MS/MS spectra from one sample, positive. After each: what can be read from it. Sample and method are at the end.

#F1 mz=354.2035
>50%: 354.2030 [C17H28N3O5+ precursor]
10-50%: 70.0654 [C4H8N+]; 72.0810 [C4H10N+]; 84.0808 [C5H10N+]; 86.0965 [C5H12N+]; 110.0713 [C5H8N3+]; 116.0705 [C5H10NO2+]; 120.0805 [C8H10N+]; 156.0769 [C6H10N3O2+]; 166.0861 [C9H12NO2+]; 308.1961 [C16H26N3O3+ loss of CH2O2]
<10%: 84.0446 [C4H6NO+]; 95.0603 [C5H7N2+]; 112.0870 [C5H10N3+]; 122.0712 [C6H8N3+]; 129.1023 [C6H13N2O+]; 130.0863 [C6H12NO2+]; 136.0757 [C8H10NO+]; 161.0925 [C6H13N2O3+]; 163.0391 [C9H7O3+]; 191.1175 [C11H15N2O+]; 236.1287 [C13H18NO3+]
Call: Ion C17H28N3O5+, likely [M+H]+ of C17H27N3O5; structure open. Confidence 0.71. RT = 80 s

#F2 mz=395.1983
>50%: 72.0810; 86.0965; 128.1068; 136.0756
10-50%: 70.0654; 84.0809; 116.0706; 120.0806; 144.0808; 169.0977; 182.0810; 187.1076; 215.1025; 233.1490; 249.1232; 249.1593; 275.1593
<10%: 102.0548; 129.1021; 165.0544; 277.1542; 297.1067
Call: Small ions: 144.0808 C10H10N+, 120.0806 C8H10N+, 116.0706 C5H10NO2+, 102.0548 C4H8NO2+, 86.0965 C5H12N+, 84.0809 C5H10N+, 72.0810 C4H10N+, 70.0654 C4H8N+. Candidate ion formulas, none certain: C20H31N2O4S+ 0.11. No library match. RT = 78 s

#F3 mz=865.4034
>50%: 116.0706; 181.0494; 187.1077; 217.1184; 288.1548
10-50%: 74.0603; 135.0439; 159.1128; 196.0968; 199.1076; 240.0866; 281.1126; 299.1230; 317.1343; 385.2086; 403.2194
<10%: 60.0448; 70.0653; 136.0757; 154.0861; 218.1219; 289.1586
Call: Small ions: 116.0706 C5H10NO2+, 74.0603 C3H8NO+, 70.0653 C4H8N+, 60.0448 C2H6NO+. No confident formula. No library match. RT = 81 s

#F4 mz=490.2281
>50%: 490.2262 [C22H36NO11+ precursor]
10-50%: 70.0655 [C4H8N+]; 72.0808 [C4H10N+]; 84.0808 [C5H10N+]; 86.0964 [C5H12N+]; 116.0705 [C5H10NO2+]; 130.0863 [C6H12NO2+]; 144.0807 [C10H10N+]; 308.1464
<10%: 84.0446 [C4H6NO+]; 101.0710; 110.0710; 129.1023; 136.0756 [C8H10NO+]; 161.1078; 178.0738; 187.1443; 201.1228; 213.1251; 215.1381; 293.1508; 326.1570
Call: Composition C22H36NO11+; not identified further. Class: Prenol lipids. A better scan would help confirm this. Confidence 0.91. RT = 80 s.
Possible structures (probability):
  0.12 C=CC1C(OC2OC(CO)C(O)C(O)C2O)OC=C(C(=O)OC)C1CC(=O)OCC[N+](C)(C)C as [M]+ (in silico)
  0.11 C=C(C)CCOC(=O)CC1C(C(=O)OC)=COC(OC2OC(CO)C(O)C(O)C2O)C1=CC as [M+NH4]+
  0.77 something else

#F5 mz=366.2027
>50%: 84.0809 [C5H10N+]; 86.0965 [C5H12N+]; 114.0662 [C4H8N3O+]; 136.0758 [C8H10NO+]
10-50%: 70.0654 [C4H8N+]; 72.0811 [C4H10N+]; 84.0445 [C4H6NO+]; 86.0601 [C4H8NO+]; 89.0709 [C3H9N2O+]; 102.0551 [C4H8NO2+]; 110.0713 [C5H8N3+]; 116.0705; 120.0807 [C8H10N+]; 128.1070 [C7H14NO+]; 129.1023 [C6H13N2O+]; 130.0862 [C6H12NO2+]; 144.0806 [C10H10N+]; 154.0433; 229.0966; 249.1592 [C14H21N2O2+]; 253.1176 [C12H17N2O4+]; 323.1157
Call: Ion C18H28N3O5+, likely [M+H]+ of C18H27N3O5; structure open. A better scan would help confirm this. Confidence 0.81. RT = 81 s

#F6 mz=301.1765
>50%: 86.0965 [C5H12N+]
10-50%: 114.0662; 116.0706 [C5H10NO2+]; 189.1233 [C8H17N2O3+]; 199.1803 [C11H23N2O+]; 227.1755 [C12H23N2O2+ loss of C2H2O3]
<10%: 70.0655 [C4H8N+]; 72.0811 [C4H10N+]; 84.0809 [C5H10N+]; 129.1021; 130.0863; 157.1337; 158.1178 [C8H16NO2+]; 185.1647; 202.1340; 255.1696; 301.1777 [C14H25N2O5+ precursor]
Call: Ion C14H25N2O5+, likely [M+H]+ of C14H24N2O5; structure open. A better scan would help confirm this. Confidence 0.72. RT = 77 s

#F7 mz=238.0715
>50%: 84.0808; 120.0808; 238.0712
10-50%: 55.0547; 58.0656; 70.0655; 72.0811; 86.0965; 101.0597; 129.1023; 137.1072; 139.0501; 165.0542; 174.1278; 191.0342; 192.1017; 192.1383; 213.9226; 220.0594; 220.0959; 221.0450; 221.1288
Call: Ion formula probably C11H12NO5+. RT = 80 s

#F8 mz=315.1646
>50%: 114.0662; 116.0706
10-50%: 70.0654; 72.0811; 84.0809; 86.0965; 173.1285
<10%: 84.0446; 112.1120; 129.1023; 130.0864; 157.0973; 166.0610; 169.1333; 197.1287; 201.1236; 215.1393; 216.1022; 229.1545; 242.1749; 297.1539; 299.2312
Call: Small ions: 116.0706 C5H10NO2+, 86.0965 C5H12N+, 84.0809 C5H10N+, 72.0811 C4H10N+, 70.0654 C4H8N+. Candidate ion formulas, none certain: C13H23N4O5+ 0.44. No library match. RT = 78 s

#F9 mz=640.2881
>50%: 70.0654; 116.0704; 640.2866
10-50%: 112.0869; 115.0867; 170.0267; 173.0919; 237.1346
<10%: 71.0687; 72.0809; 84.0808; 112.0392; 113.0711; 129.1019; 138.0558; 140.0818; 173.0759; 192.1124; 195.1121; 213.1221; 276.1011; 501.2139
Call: Small ions: 173.0919 C7H13N2O3+, 116.0704 C5H10NO2+, 115.0867 C5H11N2O+, 112.0392 C5H6NO2+, 84.0808 C5H10N+, 72.0809 C4H10N+, 70.0654 C4H8N+. No confident formula. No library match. RT = 82 s

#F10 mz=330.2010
>50%: 116.0706 [C5H10NO2+]; 187.1441 [C9H19N2O2+]
10-50%: 70.0654 [C4H8N+]; 72.0811 [C4H10N+]; 84.0809 [C5H10N+]; 86.0965 [C5H12N+]; 101.0710 [C4H9N2O+]; 123.0440 [C7H7O2+]; 130.0862 [C6H12NO2+]; 188.1473; 215.1392 [C10H19N2O3+]
<10%: 74.0602 [C3H8NO+]; 84.0447 [C4H6NO+]; 117.0736; 129.1021 [C6H13N2O+]; 142.1223 [C8H16NO+]; 143.1178 [C7H15N2O+]; 188.1278 [C9H18NO3+]; 266.1138; 295.0956; 312.1021; 314.1277
Call: Ion C15H28N3O5+, likely [M+H]+ of C15H27N3O5; structure open. Class: Carboxylic acids and derivatives. Confidence 0.96. RT = 79 s.
Possible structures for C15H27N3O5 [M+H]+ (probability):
  0.17 Thr-Ile-Pro, CCC(C)C(NC(=O)C(N)C(C)O)C(=O)N1CCCC1C(=O)O
  0.09 Thr-Leu-Pro, CC(C)CC(NC(=O)C(N)C(C)O)C(=O)N1CCCC1C(=O)O
  0.74 something else

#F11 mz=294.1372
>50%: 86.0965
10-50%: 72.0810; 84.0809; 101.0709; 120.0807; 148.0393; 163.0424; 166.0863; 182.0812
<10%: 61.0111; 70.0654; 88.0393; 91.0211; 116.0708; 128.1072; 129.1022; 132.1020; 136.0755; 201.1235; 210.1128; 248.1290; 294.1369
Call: Small ions: 120.0807 C8H10N+, 116.0708 C5H10NO2+, 101.0709 C4H9N2O+, 88.0393 C3H6NO2+, 86.0965 C5H12N+, 84.0809 C5H10N+, 72.0810 C4H10N+, 70.0654 C4H8N+. Candidate ion formulas, none certain: C12H24NO5S+ 0.47. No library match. RT = 77 s

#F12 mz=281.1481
>50%: 281.1491 [C14H21N2O4+ precursor]
10-50%: 72.0811 [C4H10N+]; 84.0809 [C5H10N+]; 86.0965 [C5H12N+]; 87.0441 [C4H7O2+]; 120.0807 [C8H10N+]; 195.1127 [C10H15N2O2+ loss of C4H6O2]
<10%: 70.0655 [C4H8N+]; 84.0443 [C4H6NO+]; 101.0597 [C5H9O2+]; 116.0705 [C5H10NO2+]; 129.1021 [C6H13N2O+]; 136.0757 [C8H10NO+]; 166.0865 [C9H12NO2+]; 192.0292; 221.1290 [C12H17N2O2+ loss of C2H4O2]; 222.0754 [C11H12NO4+ loss of C3H9N]; 240.0179; 246.0758; 258.0277; 262.0706; 264.0862
Call: Ion formula probably C14H21N2O4+. Confidence 0.53. RT = 79 s

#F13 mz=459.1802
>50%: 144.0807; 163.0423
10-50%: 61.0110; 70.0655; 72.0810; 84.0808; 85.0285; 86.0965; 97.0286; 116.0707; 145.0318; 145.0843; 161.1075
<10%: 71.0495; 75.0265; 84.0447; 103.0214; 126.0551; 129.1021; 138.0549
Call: Small ions: 161.1075 C10H13N2+, 144.0807 C10H10N+, 116.0707 C5H10NO2+, 86.0965 C5H12N+, 85.0285 C4H5O2+, 84.0808 C5H10N+, 84.0447 C4H6NO+, 72.0810 C4H10N+, 71.0495 C4H7O+, 70.0655 C4H8N+. No confident formula. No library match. RT = 79 s

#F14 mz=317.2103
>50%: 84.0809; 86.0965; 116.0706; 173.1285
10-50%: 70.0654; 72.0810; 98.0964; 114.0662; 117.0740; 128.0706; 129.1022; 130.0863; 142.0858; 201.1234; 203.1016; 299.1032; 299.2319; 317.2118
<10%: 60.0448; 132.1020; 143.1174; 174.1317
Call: Small ions: 116.0706 C5H10NO2+, 98.0964 C6H12N+, 86.0965 C5H12N+, 84.0809 C5H10N+, 72.0810 C4H10N+, 70.0654 C4H8N+, 60.0448 C2H6NO+. No confident formula. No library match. RT = 76 s

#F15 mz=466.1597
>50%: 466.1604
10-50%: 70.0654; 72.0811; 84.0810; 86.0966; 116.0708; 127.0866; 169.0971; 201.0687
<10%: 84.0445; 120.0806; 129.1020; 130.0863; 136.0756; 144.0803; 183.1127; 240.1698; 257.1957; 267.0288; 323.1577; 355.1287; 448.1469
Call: Small ions: 144.0803 C10H10N+, 120.0806 C8H10N+, 116.0708 C5H10NO2+, 86.0966 C5H12N+, 84.0810 C5H10N+, 84.0445 C4H6NO+, 72.0811 C4H10N+, 70.0654 C4H8N+. Candidate ion formulas, none certain: C24H24N3O7+ 0.44. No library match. RT = 82 s

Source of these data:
Sample origin: Mus musculus
Instrument: Q Exactive
Study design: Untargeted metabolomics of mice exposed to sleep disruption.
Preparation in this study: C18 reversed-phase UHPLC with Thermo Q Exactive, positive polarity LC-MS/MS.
Strain: C57BL/6N
Treatment: sleep disruption (group not specified)
Method: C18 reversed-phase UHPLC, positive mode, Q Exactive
Dataset: ONR MouseStudy
